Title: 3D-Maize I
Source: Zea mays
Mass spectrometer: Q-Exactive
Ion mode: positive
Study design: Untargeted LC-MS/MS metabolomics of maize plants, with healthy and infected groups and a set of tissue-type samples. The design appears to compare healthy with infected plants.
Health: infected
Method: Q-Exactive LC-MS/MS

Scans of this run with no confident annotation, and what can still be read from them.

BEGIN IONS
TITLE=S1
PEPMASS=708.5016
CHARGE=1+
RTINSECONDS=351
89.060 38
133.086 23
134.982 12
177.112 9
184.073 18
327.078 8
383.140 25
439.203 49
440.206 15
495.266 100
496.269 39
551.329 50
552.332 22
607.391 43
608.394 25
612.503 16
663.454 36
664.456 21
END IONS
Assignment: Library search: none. Formula: undetermined. Small ions: 89.060 C4H9O2+. Commonly read as 89.060 (polyethylene glycol unit), though other structures fit.

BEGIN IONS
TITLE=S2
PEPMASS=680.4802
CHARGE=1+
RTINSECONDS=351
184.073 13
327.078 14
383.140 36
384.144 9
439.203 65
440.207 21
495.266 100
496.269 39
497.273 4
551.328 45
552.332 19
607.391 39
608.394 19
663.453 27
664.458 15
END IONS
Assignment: Likely Tris(2,4-di-tert-butylphenyl)phosphate, CC(C)(C)c1ccc(OP(=O)(Oc2ccc(C(C)(C)C)cc2C(C)(C)C)Oc2ccc(C(C)(C)C)cc2C(C)(C)C)c(C(C)(C)C)c1 (C42H63O4P, [M+NH4]+). Class: Organic phosphoric acids and derivatives.
Assigned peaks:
663.453 C42H64O4P+
607.391 C38H56O4P+
551.328 C34H48O4P+
495.266 C30H40O4P+
439.203 C26H32O4P+
383.140 C22H24O4P+
327.078 C18H16O4P+
184.073 C5H15NO4P+
Chance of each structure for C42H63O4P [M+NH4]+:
Tris(2,4-di-tert-butylphenyl)phosphate, CC(C)(C)c1ccc(OP(=O)(Oc2ccc(C(C)(C)C)cc2C(C)(C)C)Oc2ccc(C(C)(C)C)cc2C(C)(C)C)c(C(C)(C)C)c1 0.85
not listed 0.15

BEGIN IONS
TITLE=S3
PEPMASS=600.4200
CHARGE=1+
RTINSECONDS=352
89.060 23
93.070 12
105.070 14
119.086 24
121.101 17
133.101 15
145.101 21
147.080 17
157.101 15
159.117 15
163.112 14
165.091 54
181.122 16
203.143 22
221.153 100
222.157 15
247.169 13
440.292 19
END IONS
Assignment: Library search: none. Formula: undetermined. Small ions: 159.117 C12H15+, 157.101 C12H13+, 145.101 C11H13+, 133.101 C10H13+, 121.101 C9H13+, 119.086 C9H11+, 105.070 C8H9+, 93.070 C7H9+, 89.060 C4H9O2+. Commonly read as 89.060 (polyethylene glycol unit), though other structures fit.

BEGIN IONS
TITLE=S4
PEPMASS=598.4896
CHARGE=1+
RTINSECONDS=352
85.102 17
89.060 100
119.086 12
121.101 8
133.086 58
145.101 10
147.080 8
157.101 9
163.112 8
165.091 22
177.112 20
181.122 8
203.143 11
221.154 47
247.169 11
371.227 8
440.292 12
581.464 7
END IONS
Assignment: C31H68NO9+; most likely C31H64O9 as [M+NH4]+. No structure assigned.
Assigned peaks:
581.464 C31H65O9+
371.227 C16H35O9+
247.169 C16H23O2+
221.154 C14H21O2+
203.143 C14H19O+
181.122 C11H17O2+
165.091 C10H13O2+
163.112 C11H15O+
157.101 C12H13+
147.080 C10H11O+
145.101 C11H13+
121.101 C9H13+
119.086 C9H11+
85.102 C6H13+
Chance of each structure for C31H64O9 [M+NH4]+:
CCCCCCCCCCCCCCCOCCOCCOCCOCCOCCOCCOCCOCCO 0.43
CC(C)CCCC(C)CCCC(C)CCOCCOCCOCCOCCOCCOCCOCCOCCO 0.05
not listed 0.52

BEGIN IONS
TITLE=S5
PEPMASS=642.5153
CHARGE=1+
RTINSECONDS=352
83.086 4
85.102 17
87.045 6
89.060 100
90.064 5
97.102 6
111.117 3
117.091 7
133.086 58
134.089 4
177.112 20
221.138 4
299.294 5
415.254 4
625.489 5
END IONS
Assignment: Tentatively CCCCCCCCCCCCCCCOCCOCCOCCOCCOCCOCCOCCOCCOCCO or a related isomer (C33H68O10, [M+NH4]+). Class: Organooxygen compounds.
Assigned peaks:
625.489 C33H69O10+
415.254 C18H39O10+
299.294 C19H39O2+
177.112 C8H17O4+
133.086 C6H13O3+
117.091 C6H13O2+
97.102 C7H13+
89.060 C4H9O2+
87.045 C4H7O2+
85.102 C6H13+
83.086 C6H11+
Chance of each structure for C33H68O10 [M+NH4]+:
CCCCCCCCCCCCCCCOCCOCCOCCOCCOCCOCCOCCOCCOCCO 0.52
not listed 0.48

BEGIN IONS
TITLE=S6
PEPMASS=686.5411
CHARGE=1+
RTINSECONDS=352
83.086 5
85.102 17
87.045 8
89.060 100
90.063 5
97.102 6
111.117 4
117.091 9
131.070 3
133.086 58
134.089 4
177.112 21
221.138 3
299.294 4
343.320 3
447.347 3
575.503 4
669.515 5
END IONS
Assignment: Tentatively CCCCCCCCCCCCCCCOCCOCCOCCOCCOCCOCCOCCOCCOCCOCCO or a related isomer (C35H72O11, [M+NH4]+). Class: Organooxygen compounds.
Assigned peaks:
669.515 C35H73O11+
299.294 C19H39O2+
177.112 C8H17O4+
133.086 C6H13O3+
117.091 C6H13O2+
97.102 C7H13+
89.060 C4H9O2+
87.045 C4H7O2+
85.102 C6H13+
83.086 C6H11+
Chance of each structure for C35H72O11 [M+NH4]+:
CCCCCCCCCCCCCCCOCCOCCOCCOCCOCCOCCOCCOCCOCCOCCO 0.40
not listed 0.60

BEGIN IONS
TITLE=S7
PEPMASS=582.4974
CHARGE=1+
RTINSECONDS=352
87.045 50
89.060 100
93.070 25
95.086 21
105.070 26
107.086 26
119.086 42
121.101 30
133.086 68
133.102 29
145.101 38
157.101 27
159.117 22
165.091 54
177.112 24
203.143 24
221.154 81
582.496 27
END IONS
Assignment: Best ion formula, uncertain: C31H68NO8+. This scan alone may not settle the call.
Assigned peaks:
582.496 precursor
221.154 C14H21O2+
203.143 C14H19O+
165.091 C10H13O2+
159.117 C12H15+
157.101 C12H13+
145.101 C11H13+
133.102 C10H13+
121.101 C9H13+
119.086 C9H11+
107.086 C8H11+
105.070 C8H9+
95.086 C7H11+
93.070 C7H9+
87.045 C4H7O2+
Chance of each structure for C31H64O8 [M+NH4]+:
CCCCCCCCCCCCCCCCCOCCOCCOCCOCCOCCOCCOCCO 0.29
not listed 0.71

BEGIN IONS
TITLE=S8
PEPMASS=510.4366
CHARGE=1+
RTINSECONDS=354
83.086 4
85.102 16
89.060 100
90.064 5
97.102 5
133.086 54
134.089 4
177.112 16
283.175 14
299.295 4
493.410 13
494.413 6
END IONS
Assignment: Tentatively CCCCCCCCCCCCCCCOCCOCCOCCOCCOCCOCCO or a related isomer (C27H56O7, [M+NH4]+). Class: Organooxygen compounds.
Assigned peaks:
493.410 C27H57O7+
283.175 C12H27O7+
97.102 C7H13+
85.102 C6H13+
Chance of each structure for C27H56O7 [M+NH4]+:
CCCCCCCCCCCCCCCOCCOCCOCCOCCOCCOCCO 0.51
not listed 0.49

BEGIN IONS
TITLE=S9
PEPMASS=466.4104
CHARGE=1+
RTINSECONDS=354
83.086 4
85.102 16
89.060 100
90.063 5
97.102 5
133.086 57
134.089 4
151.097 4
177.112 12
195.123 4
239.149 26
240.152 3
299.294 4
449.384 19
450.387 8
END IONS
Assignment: Tentatively CCCCCCCCCCCCCCCOCCOCCOCCOCCOCCO or a related isomer (C25H52O6, [M+NH4]+). Class: Organooxygen compounds.
Assigned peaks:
449.384 C25H53O6+
239.149 C10H23O6+
151.097 C6H15O4+
97.102 C7H13+
85.102 C6H13+
Chance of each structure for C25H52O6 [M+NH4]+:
CCCCCCCCCCCCCCCOCCOCCOCCOCCOCCO 0.54
not listed 0.46

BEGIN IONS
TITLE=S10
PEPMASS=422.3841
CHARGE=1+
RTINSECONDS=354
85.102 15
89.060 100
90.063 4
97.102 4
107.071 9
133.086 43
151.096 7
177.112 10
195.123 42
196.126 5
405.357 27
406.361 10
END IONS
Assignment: Tentatively 2-[2-[2-(2-pentadecoxyethoxy)ethoxy]ethoxy]ethanol, CCCCCCCCCCCCCCCOCCOCCOCCOCCO or a related isomer (C23H48O5, [M+NH4]+). Class: Organooxygen compounds.
Assigned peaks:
405.357 C23H49O5+
195.123 C8H19O5+
151.096 C6H15O4+
107.071 C4H11O3+
85.102 C6H13+
Chance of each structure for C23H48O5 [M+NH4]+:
2-[2-[2-(2-pentadecoxyethoxy)ethoxy]ethoxy]ethanol, CCCCCCCCCCCCCCCOCCOCCOCCOCCO 0.53
not listed 0.47

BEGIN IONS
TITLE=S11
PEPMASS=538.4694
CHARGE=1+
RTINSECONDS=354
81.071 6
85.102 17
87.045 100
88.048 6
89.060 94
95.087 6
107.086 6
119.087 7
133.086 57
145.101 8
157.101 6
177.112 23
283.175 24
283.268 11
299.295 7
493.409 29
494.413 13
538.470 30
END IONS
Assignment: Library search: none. Formula: undetermined. Small ions: 157.101 C12H13+, 145.101 C11H13+, 107.086 C8H11+, 89.060 C4H9O2+, 87.045 C4H7O2+, 85.102 C6H13+. Commonly read as 89.060 (polyethylene glycol unit), though other structures fit.

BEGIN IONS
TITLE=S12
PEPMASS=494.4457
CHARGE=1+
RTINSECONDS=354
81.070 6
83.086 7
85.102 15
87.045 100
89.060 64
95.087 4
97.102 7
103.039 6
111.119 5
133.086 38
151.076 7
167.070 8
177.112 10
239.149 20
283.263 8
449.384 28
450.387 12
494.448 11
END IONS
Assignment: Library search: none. Formula: undetermined. Small ions: 151.076 C9H11O2+, 103.039 C4H7O3+, 97.102 C7H13+, 89.060 C4H9O2+, 87.045 C4H7O2+, 85.102 C6H13+, 83.086 C6H11+, 81.070 C6H9+. Commonly read as 89.060 (polyethylene glycol unit), though other structures fit.

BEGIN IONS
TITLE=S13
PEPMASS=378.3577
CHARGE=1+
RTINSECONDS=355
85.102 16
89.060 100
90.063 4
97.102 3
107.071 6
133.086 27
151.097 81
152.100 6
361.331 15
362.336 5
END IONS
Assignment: Tentatively 2-[2-(2-pentadecoxyethoxy)ethoxy]ethanol, CCCCCCCCCCCCCCCOCCOCCOCCO or a related isomer (C21H44O4, [M+NH4]+). Class: Organooxygen compounds.
Assigned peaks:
361.331 C21H45O4+
151.097 C6H15O4+
107.071 C4H11O3+
85.102 C6H13+
Chance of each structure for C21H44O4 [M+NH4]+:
2-[2-(2-pentadecoxyethoxy)ethoxy]ethanol, CCCCCCCCCCCCCCCOCCOCCOCCO 0.66
not listed 0.34

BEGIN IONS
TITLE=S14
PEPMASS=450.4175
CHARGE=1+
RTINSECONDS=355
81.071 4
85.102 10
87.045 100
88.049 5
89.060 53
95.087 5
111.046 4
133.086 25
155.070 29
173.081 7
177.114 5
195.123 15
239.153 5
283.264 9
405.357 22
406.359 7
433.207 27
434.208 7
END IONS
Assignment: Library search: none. Formula: undetermined. Small ions: 89.060 C4H9O2+, 87.045 C4H7O2+, 85.102 C6H13+. Commonly read as 89.060 (polyethylene glycol unit), though other structures fit.

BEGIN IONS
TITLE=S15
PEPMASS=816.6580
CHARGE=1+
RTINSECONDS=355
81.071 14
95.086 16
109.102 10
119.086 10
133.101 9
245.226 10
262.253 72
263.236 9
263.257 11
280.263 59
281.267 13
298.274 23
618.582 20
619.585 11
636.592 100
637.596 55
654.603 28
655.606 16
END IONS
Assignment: C46H90NO10+; most likely C46H89NO10 as [M+H]+. No structure assigned.
Assigned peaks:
655.606 C44H79O3+
654.603 C40H80NO5+
637.596 C44H77O2+
636.592 C40H78NO4+
619.585 C44H75O+
618.582 C40H76NO3+
298.274 C18H36NO2+
280.263 C18H34NO+
262.253 C18H32N+
245.226 C18H29+
133.101 C10H13+
119.086 C9H11+
109.102 C8H13+
95.086 C7H11+
81.071 C6H9+

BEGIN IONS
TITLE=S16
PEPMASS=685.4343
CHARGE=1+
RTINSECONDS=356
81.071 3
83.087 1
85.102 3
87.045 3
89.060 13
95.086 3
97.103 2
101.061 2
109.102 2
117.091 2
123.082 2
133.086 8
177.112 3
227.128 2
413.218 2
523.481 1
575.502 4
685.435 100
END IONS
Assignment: Composition C42H63NaO4P+; not identified further. This ion alone may not settle the call.

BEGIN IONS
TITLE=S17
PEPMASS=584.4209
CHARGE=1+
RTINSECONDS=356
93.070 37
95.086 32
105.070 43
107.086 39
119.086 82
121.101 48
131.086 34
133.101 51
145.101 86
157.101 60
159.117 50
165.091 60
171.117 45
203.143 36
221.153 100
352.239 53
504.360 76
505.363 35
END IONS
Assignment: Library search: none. Formula: undetermined. Small ions: 171.117 C13H15+, 159.117 C12H15+, 157.101 C12H13+, 145.101 C11H13+, 133.101 C10H13+, 131.086 C10H11+, 121.101 C9H13+, 119.086 C9H11+, 107.086 C8H11+, 105.070 C8H9+, 95.086 C7H11+, 93.070 C7H9+.

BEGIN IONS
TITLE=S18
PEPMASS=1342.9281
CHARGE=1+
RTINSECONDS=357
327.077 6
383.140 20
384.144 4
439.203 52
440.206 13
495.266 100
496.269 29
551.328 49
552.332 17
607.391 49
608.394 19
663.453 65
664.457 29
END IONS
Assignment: Best ion formula, uncertain: C84H130NO8P2+. This ion alone may not settle the call. Much of the strong signal is not assigned to this ion.

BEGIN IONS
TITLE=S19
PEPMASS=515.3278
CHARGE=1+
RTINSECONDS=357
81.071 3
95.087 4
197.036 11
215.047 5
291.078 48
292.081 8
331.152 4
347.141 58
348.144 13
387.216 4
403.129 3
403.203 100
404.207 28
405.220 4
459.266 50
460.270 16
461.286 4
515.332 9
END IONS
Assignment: C31H48O4P+; most likely C31H47O4P as [M+H]+. No structure assigned.
Assigned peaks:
515.332 precursor
459.266 C27H40O4P+
403.203 C23H32O4P+
347.141 C19H24O4P+
291.078 C15H16O4P+
215.047 C9H12O4P+
197.036 C9H10O3P+
Chance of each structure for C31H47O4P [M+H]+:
CC(=O)CP(=O)(Oc1ccc(C(C)(C)C)cc1C(C)(C)C)Oc1ccc(C(C)(C)C)cc1C(C)(C)C (in silico) 0.06
CC(C)(C)c1cc2c(c(C(C)(C)C)c1)OP(=O)(O)Oc1c(cc(C(C)(C)C)cc1C(C)(C)C)CCC2 0.06
not listed 0.88

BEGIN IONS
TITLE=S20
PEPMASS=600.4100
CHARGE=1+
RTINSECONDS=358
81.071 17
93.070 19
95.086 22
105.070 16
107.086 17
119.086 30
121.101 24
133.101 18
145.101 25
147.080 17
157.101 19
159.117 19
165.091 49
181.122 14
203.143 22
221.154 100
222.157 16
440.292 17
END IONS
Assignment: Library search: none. Candidate ion formulas, none certain: C32H58NO9+ (91% of fragment height). If C32H58NO9+: fragment formulas: 221.154 C14H21O2+, 203.143 C14H19O+, 181.122 C11H17O2+, 165.091 C10H13O2+, 159.117 C12H15+, 157.101 C12H13+, 147.080 C10H11O+, 145.101 C11H13+, 133.101 C10H13+, 121.101 C9H13+, 119.086 C9H11+, 107.086 C8H11+, 105.070 C8H9+, 95.086 C7H11+, 93.070 C7H9+, 81.071 C6H9+.

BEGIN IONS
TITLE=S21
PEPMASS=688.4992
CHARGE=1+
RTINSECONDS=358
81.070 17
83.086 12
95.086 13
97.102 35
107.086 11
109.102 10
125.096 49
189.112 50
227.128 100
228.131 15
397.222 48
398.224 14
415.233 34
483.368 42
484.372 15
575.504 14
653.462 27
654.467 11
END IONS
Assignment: Best ion formula, uncertain: C37H70NO10+.
Assigned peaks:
653.462 C37H65O9+
483.368 C28H51O6+
415.233 C21H35O8+
227.128 C12H19O4+
189.112 C9H17O4+
125.096 C8H13O+
109.102 C8H13+
107.086 C8H11+
97.102 C7H13+
95.086 C7H11+
83.086 C6H11+
81.070 C6H9+

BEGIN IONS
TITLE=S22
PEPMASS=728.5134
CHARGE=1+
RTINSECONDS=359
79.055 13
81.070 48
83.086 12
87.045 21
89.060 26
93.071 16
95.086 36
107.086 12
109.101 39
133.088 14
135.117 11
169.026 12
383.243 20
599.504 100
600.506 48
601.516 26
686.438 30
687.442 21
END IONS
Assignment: Best ion formula, uncertain: C40H73NO8P+. What was isolated is the M+2 isotope of that ion.

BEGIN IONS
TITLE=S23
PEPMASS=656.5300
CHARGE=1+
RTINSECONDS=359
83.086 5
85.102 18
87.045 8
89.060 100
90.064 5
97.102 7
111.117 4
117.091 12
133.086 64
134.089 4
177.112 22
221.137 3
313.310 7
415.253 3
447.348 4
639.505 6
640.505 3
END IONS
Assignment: Tentatively CCCCCCCCCCCCCCCCOCCOCCOCCOCCOCCOCCOCCOCCOCCO or a related isomer (C34H70O10, [M+NH4]+). Class: Organooxygen compounds.
Assigned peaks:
639.505 C34H71O10+
313.310 C20H41O2+
117.091 C6H13O2+
111.117 C8H15+
97.102 C7H13+
87.045 C4H7O2+
85.102 C6H13+
83.086 C6H11+

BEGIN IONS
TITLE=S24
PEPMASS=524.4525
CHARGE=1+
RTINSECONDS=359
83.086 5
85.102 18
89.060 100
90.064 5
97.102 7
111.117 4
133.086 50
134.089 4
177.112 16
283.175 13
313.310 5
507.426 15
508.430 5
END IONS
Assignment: Tentatively CCCCCCCCCCCCCCCCOCCOCCOCCOCCOCCOCCO or a related isomer (C28H58O7, [M+NH4]+). Class: Organooxygen compounds.
Assigned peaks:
507.426 C28H59O7+
283.175 C12H27O7+
97.102 C7H13+
85.102 C6H13+
83.086 C6H11+
Chance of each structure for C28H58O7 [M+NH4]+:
CCCCCCCCCCCCCCCCOCCOCCOCCOCCOCCOCCO 0.57
not listed 0.43

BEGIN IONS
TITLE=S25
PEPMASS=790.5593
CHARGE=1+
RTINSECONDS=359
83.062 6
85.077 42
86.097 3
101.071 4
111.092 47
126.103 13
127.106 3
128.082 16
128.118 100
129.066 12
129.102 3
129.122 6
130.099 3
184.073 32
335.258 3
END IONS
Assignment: Best ion formula, uncertain: C42H81NO10P+. This scan alone may not settle the call.
